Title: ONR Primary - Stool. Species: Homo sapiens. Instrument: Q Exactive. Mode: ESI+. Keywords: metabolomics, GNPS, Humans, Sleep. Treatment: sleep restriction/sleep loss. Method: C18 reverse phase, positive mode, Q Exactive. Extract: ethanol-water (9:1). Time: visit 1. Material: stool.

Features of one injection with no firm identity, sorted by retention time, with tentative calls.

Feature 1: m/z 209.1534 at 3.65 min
93.0698	536	C7H9+
95.0854	414	C7H11+
106.0412	413	C7H6O+•
107.0854	396	C8H11+
121.0647	812	C8H9O+
121.1010	398
123.0804	446
125.0596	662	C7H9O2+
135.1166	440	C10H15+
145.1011	388	C11H13+
149.0596	999
149.0960	411	C10H13O+
163.1116	458	C11H15O+
177.0545	595
Best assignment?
Ion C13H21O2+, likely [M+H]+ of C13H20O2; structure open.

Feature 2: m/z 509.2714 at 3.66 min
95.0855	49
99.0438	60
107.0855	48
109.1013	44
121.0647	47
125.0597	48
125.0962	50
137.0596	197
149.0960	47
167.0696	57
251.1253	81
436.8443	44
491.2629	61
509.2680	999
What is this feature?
Small ions: 149.0960 C10H13O+, 137.0596 C8H9O2+, 125.0597 C7H9O2+, 121.0647 C8H9O+, 109.1013 C8H13+, 107.0855 C8H11+, 99.0438 C5H7O2+, 95.0855 C7H11+.

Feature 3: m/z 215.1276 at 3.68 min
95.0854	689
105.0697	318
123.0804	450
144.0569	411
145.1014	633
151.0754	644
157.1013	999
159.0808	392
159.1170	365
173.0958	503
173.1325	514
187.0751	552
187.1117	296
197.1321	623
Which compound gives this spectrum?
Composition C11H19O4+; not identified further. A better scan would help confirm this.

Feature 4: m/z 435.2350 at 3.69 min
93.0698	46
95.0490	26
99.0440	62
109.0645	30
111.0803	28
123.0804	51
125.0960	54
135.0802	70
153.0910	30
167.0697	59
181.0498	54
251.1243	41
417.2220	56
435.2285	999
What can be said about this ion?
Small ions: 153.0910 C9H13O2+, 111.0803 C7H11O+, 109.0645 C7H9O+, 99.0440 C5H7O2+, 95.0490 C6H7O+, 93.0698 C7H9+.

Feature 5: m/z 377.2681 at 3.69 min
69.0338	313	C4H5O+
85.0649	270	C5H9O+
93.0700	337	C7H9+
99.0440	372	C5H7O2+
107.0855	379	C8H11+
109.0646	347	C7H9O+
109.1012	282	C8H13+
119.0852	263	C9H11+
123.0804	273
125.0960	999
127.1116	379	C8H15O+
149.0960	279	C10H13O+
151.0391	345	C8H7O3+
163.1117	281	C11H15O+
Identity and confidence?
Composition C23H37O4+; not identified further. A better scan would help confirm this.

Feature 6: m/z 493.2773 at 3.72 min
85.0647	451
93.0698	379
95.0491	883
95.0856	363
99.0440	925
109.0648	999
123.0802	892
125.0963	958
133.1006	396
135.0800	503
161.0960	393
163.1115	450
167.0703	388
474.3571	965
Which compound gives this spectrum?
Small ions: 167.0703 C9H11O3+, 163.1115 C11H15O+, 109.0648 C7H9O+, 99.0440 C5H7O2+, 95.0856 C7H11+, 95.0491 C6H7O+, 93.0698 C7H9+, 85.0647 C5H9O+.

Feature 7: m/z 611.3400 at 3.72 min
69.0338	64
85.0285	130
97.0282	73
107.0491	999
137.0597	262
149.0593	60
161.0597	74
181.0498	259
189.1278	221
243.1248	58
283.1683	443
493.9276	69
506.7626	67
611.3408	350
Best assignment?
Small ions: 137.0597 C8H9O2+, 107.0491 C7H7O+, 97.0282 C5H5O2+, 85.0285 C4H5O2+, 69.0338 C4H5O+.

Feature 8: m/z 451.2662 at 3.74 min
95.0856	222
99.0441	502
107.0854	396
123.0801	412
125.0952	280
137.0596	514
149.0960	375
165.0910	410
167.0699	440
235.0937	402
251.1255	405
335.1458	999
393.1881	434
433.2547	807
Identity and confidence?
Tentative formulas, best first: C23H40NaO7+, score 0.72. The first would be C23H40O7 as [M+Na]+. Assuming C23H40NaO7+: fragment formulas: 433.2547 C23H38NaO6+, 393.1881 C19H30NaO7+, 335.1458 C16H24NaO6+, 251.1255 C12H20NaO4+, 235.0937 C11H16NaO4+, 167.0699 C9H11O3+, 165.0910 C10H13O2+, 149.0960 C10H13O+, 137.0596 C8H9O2+, 107.0854 C8H11+, 99.0441 C5H7O2+, 95.0856 C7H11+.
